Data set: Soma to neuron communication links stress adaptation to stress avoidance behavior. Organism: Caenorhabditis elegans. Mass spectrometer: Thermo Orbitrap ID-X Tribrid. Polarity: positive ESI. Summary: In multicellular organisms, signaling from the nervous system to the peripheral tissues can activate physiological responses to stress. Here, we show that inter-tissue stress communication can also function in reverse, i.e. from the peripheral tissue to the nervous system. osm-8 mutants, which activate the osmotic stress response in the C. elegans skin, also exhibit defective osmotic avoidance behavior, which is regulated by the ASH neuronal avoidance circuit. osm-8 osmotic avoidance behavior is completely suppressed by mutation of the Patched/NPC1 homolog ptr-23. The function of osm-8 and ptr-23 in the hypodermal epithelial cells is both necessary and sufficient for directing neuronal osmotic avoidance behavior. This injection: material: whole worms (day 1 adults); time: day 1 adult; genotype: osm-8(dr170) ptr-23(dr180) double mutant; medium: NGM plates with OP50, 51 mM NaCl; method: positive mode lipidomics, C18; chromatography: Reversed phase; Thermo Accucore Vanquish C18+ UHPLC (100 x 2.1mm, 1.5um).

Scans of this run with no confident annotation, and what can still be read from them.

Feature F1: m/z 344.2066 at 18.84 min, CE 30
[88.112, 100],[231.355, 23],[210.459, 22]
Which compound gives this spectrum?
Ion formula probably C17H30NO6+. Another ion of the same compound would help confirm this. (p = 0.86) The spectrum may be mixed.
Peaks:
  m/z 88.112 C5H14N+

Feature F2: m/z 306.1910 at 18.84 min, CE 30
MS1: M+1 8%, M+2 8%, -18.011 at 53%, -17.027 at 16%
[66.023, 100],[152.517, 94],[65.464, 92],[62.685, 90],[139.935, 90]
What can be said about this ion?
Ion formula probably C14H28NO6+. This scan alone may not settle the call. Some main peaks are unassigned, so the spectrum may be mixed.

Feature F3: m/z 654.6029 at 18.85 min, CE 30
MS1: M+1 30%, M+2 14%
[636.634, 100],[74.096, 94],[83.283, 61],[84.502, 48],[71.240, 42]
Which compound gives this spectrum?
Ion formula probably C40H80NO5+. This scan alone may not settle the call. Some main peaks are unassigned, so the spectrum may be mixed.

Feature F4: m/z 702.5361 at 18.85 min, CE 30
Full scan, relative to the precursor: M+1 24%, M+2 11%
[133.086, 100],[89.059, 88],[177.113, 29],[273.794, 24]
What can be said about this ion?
Likely formula C35H72O12 ([M+NH4]+, ion C35H76NO12+). Class: Organooxygen compounds. (p = 0.81).
Structure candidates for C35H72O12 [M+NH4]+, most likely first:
  CCCCCCCCCCCCCOCCOCCOCCOCCOCCOCCOCCOCCOCCOCCOCCO, p=49%
  CC(C)CCCCCCCCCCOCCOCCOCCOCCOCCOCCOCCOCCOCCOCCOCCO, p=3%
  other, p=48%
Peaks:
  m/z 133.086 C6H13O3+
  m/z 89.059 C4H9O2+

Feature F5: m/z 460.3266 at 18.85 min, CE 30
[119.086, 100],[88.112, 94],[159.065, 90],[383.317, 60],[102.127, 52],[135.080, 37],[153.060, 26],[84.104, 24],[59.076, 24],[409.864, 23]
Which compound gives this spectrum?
Ranked ion formulas (unconfirmed): C24H46NO7+, score 0.67. Assuming C24H46NO7+: fragment formulas: 159.065 C7H11O4+, 135.080 C9H11O+, 119.086 C9H11+, 102.127 C6H16N+, 88.112 C5H14N+. The spectrum may be mixed.

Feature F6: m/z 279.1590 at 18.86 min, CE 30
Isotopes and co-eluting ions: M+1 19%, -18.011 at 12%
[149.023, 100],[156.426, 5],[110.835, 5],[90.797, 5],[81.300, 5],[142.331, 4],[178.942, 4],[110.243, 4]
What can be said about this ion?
Composition C16H23O4+; not identified further. Class: Benzene and substituted derivatives. This scan alone may not settle the call. (p = 0.98).
Structure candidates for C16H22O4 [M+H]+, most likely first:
  Dibutyl phthalate, CCCCOC(=O)c1ccccc1C(=O)OCCCC, p=29%
  Diisobutyl phthalate, CC(C)COC(=O)c1ccccc1C(=O)OCC(C)C, p=6%
  Octyl hydrogen phthalate, CCCCCCCCOC(=O)c1ccccc1C(=O)O, p=5%
  other, p=60%
Peaks:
  m/z 149.023 C8H5O3+

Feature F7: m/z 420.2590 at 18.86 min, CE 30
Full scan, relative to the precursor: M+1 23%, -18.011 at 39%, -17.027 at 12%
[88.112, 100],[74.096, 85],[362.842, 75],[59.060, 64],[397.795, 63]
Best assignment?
Ion formula probably C20H38NO8+. Another ion of the same compound would help confirm this. Some main peaks are unassigned, so the spectrum may be mixed.

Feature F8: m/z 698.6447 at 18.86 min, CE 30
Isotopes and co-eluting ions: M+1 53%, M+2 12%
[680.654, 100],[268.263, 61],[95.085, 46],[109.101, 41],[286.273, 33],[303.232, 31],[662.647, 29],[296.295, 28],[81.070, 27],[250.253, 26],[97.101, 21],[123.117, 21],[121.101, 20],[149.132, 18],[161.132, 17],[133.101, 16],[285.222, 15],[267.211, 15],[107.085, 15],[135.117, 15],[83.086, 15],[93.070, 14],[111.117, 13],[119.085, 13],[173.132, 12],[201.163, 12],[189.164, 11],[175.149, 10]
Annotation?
By mass alone: 173.132 C13H17+, 161.132 C12H17+, 149.132 C11H17+, 135.117 C10H15+, 119.085 C9H11+, 111.117 C8H15+, 109.101 C8H13+, 107.085 C8H11+, 97.101 C7H13+, 95.085 C7H11+, 93.070 C7H9+, 83.086 C6H11+, 81.070 C6H9+.

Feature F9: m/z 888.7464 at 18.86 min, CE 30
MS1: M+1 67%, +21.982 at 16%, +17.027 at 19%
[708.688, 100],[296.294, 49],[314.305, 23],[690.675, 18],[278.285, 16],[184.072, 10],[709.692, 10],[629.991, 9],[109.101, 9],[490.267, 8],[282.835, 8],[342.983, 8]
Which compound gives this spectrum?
Composition C51H102NO10+; not identified further.

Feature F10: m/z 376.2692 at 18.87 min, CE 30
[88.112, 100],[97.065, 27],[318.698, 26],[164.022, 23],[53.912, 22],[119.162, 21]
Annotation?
Ion formula probably C19H38NO6+. This scan alone may not settle the call. (p = 0.88) The spectrum may be mixed.
Peaks:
  m/z 97.065 C6H9O+
  m/z 88.112 C5H14N+

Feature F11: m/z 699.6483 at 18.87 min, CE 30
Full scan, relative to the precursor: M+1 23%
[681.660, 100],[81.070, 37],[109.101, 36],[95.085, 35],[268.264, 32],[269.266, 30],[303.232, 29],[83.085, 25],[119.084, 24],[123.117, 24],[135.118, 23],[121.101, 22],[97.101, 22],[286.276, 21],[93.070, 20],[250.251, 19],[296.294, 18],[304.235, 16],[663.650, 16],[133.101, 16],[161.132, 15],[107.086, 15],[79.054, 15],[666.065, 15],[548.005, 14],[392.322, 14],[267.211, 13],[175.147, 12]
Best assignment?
By mass alone: 161.132 C12H17+, 133.101 C10H13+, 123.117 C9H15+, 121.101 C9H13+, 109.101 C8H13+, 107.086 C8H11+, 97.101 C7H13+, 95.085 C7H11+, 93.070 C7H9+, 83.085 C6H11+, 81.070 C6H9+, 79.054 C6H7+.

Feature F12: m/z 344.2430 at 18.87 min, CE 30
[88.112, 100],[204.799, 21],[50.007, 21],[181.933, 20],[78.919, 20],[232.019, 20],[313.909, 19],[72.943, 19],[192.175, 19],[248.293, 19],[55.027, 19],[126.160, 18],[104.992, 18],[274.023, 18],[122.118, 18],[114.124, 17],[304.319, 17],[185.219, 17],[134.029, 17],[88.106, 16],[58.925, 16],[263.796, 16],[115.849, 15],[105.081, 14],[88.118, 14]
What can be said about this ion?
Ion formula probably C18H34NO5+. Some main peaks are unassigned, so the spectrum may be mixed. The spectrum may be mixed.

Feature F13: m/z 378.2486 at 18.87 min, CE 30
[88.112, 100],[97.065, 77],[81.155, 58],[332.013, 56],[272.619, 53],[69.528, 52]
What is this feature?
Ion formula probably C18H36NO7+. This scan alone may not settle the call. Some main peaks are unassigned, so the spectrum may be mixed. The spectrum may be mixed.

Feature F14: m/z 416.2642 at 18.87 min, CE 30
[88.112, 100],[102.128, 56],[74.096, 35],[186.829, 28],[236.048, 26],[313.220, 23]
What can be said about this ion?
By mass alone: 102.128 C6H16N+, 88.112 C5H14N+, 74.096 C4H12N+. The spectrum may be mixed.

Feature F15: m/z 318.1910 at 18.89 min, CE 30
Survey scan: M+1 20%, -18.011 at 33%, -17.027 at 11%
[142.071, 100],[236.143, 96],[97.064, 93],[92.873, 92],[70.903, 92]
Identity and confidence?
Ion formula probably C15H28NO6+. This scan alone may not settle the call.

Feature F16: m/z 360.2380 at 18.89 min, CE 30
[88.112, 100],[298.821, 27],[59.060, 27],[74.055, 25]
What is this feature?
Ion formula probably C18H34NO6+. This scan alone may not settle the call. (p = 0.87) The spectrum may be mixed.
Peaks:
  m/z 88.112 C5H14N+

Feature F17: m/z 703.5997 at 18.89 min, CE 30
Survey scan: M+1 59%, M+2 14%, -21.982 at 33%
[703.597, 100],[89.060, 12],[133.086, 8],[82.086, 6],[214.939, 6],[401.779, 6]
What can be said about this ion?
Ion formula probably C43H84KO4+. Another ion of the same compound would help confirm this. (p = 0.78)

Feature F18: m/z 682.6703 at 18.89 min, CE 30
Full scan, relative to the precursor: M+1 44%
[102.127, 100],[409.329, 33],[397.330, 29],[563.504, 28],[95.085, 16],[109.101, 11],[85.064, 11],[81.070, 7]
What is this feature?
Ion formula probably C43H88NO4+. (p = 0.79).
Peaks:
  m/z 109.101 C8H13+
  m/z 95.085 C7H11+
  m/z 85.064 C5H9O+
  m/z 81.070 C6H9+

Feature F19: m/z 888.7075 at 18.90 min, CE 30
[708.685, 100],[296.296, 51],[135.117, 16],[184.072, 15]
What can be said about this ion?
Ion formula probably C57H94NO6+. This scan alone may not settle the call. The spectrum may be mixed.
